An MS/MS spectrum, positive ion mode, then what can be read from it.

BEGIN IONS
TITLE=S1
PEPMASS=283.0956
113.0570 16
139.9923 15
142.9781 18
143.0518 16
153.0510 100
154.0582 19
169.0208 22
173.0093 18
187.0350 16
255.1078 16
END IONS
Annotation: No formula scored well. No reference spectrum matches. Retention time: 1.2 min.

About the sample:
Instrument: impact
Study design: Marine sea surface water and sea spray aerosol samples were collected over a period of weeks in a mesocosm-type study (CAICE). Surface water was extracted on C18 or carbon (CARB) solid-phase filters and compared with aerosol samples by LC-MS.
Run details: extract: aerosol headspace collection; method: injection 10 uL; material: sea spray aerosol
Project: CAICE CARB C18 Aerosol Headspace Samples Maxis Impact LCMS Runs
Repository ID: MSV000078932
